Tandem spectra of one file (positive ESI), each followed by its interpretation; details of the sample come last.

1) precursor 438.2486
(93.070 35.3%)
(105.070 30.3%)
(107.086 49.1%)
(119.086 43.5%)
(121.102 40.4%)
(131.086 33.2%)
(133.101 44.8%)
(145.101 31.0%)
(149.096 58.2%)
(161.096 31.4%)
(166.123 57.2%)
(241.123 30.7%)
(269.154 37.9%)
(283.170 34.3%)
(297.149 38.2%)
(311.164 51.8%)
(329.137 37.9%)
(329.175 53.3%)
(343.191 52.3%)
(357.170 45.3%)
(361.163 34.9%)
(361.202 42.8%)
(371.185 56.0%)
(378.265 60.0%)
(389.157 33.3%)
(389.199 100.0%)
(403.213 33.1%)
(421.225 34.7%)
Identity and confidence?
Neutral losses: H2O + NH3 to 403.213. Assigned ions: 371.185 C22H27O5+, 166.123 C10H16NO+, 149.096 C10H13O+. The ion is C23H36NO7+. Estimated probability 1.00. tR 9.9 min.

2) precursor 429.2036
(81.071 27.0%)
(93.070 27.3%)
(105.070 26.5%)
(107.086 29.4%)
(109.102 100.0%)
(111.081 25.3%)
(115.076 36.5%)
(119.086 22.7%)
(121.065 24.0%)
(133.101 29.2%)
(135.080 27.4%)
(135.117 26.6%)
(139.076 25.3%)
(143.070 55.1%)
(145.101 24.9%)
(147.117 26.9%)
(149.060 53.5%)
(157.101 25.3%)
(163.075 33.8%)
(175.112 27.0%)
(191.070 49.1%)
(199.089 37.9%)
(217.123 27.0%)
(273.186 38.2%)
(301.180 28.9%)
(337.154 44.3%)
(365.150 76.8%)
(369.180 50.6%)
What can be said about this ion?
Fragments with one fitting formula: 147.117 C11H15+, 143.070 C7H11O3+, 133.101 C10H13+, 115.076 C6H11O2+, 109.102 C8H13+, 107.086 C8H11+, 93.070 C7H9+, 81.071 C6H9+. No formula scored well. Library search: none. tR 9.6 min.

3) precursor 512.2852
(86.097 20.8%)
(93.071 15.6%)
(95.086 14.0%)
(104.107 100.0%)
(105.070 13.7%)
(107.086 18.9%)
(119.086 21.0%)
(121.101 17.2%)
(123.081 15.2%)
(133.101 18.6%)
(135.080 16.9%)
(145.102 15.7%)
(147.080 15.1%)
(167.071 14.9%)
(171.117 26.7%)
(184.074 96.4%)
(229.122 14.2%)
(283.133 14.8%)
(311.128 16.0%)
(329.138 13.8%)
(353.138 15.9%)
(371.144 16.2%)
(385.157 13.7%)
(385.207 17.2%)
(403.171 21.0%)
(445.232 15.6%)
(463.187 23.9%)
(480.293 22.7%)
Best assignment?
Fragments with one fitting formula: 171.117 C13H15+, 135.080 C9H11O+, 133.101 C10H13+, 121.101 C9H13+, 119.086 C9H11+, 107.086 C8H11+, 104.107 C5H14NO+, 86.097 C5H12N+. Ranked ion formulas (unconfirmed): C26H42NO9+, score 0.42. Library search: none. tR 9.7 min.

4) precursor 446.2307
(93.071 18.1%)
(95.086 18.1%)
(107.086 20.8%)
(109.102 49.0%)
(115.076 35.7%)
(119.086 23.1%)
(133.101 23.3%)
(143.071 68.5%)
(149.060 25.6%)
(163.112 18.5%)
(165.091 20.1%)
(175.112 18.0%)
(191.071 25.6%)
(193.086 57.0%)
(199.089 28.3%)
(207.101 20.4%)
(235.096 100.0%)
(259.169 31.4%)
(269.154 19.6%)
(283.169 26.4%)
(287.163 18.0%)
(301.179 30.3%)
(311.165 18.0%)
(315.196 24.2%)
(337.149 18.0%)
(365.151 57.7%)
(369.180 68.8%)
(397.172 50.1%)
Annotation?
Fragments with one fitting formula: 163.112 C11H15O+, 143.071 C7H11O3+, 133.101 C10H13+, 119.086 C9H11+, 115.076 C6H11O2+, 109.102 C8H13+, 107.086 C8H11+, 95.086 C7H11+. No formula scored well. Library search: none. tR 10.2 min.

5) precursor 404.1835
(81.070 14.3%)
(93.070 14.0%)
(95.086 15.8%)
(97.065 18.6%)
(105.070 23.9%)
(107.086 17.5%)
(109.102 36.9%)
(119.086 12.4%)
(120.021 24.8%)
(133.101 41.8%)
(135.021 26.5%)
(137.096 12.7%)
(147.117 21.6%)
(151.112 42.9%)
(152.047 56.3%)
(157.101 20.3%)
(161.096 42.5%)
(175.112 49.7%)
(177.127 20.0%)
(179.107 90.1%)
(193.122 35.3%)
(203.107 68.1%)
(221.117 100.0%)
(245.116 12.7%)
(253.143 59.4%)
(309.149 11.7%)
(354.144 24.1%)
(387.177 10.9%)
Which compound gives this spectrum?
Fragments with one fitting formula: 161.096 C11H13O+, 157.101 C12H13+, 151.112 C10H15O+, 147.117 C11H15+, 133.101 C10H13+, 109.102 C8H13+, 105.070 C8H9+, 97.065 C6H9O+. No formula scored well. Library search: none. tR 9.7 min.

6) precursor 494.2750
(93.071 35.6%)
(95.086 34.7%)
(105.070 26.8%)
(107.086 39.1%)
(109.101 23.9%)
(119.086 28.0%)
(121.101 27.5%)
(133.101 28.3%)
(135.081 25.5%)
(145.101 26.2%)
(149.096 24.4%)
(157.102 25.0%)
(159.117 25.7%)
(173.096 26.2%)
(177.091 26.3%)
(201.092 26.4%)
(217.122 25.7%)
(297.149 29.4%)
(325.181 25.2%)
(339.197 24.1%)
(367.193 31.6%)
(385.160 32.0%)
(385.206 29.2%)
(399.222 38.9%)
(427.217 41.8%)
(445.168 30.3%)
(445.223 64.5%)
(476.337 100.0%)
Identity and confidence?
Likely formula C26H36O8 ([M+NH4]+, ion C26H40NO8+). Estimated probability 0.96. tR 9.7 min.

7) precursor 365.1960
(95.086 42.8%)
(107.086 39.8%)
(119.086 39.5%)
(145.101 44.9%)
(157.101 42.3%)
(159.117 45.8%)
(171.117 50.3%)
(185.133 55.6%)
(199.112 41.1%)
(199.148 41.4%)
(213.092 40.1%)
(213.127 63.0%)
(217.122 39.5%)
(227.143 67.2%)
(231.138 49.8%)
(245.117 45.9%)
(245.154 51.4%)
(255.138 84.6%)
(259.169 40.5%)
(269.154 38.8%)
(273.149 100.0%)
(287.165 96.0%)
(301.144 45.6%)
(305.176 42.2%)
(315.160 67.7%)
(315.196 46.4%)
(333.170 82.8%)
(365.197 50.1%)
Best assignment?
Neutral losses: C2H4O2 to 305.176, C6H12O6 to 185.133. Assigned ions: 333.170 C19H25O5+, 315.160 C19H23O4+, 287.165 C18H23O3+, 273.149 C17H21O3+, 255.138 C17H19O2+, 227.143 C16H19O+. Likely formula C20H28O6 ([M+H]+, ion C20H29O6+). Estimated probability 0.87. tR 9.6 min.

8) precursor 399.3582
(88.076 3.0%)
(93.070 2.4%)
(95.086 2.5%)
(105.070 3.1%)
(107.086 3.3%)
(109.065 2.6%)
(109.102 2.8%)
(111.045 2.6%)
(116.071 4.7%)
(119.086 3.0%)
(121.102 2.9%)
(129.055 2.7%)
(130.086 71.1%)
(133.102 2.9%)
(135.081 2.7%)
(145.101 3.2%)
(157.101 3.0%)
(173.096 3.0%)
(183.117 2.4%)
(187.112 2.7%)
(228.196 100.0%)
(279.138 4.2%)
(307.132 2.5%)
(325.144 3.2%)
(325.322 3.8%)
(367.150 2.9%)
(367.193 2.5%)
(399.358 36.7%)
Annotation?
Likely formula C23H46N2O3 ([M+H]+, ion C23H47N2O3+). Estimated probability 0.89. tR 10.0 min.

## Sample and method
Source given for the study: environmental samples
Instrument: Q Exactive
Preparation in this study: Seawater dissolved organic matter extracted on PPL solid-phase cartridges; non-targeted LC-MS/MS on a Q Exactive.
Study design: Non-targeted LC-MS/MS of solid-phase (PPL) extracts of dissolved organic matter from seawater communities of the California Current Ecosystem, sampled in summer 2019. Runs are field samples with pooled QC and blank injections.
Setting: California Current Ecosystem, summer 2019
Extract: PPL solid-phase extraction
Material: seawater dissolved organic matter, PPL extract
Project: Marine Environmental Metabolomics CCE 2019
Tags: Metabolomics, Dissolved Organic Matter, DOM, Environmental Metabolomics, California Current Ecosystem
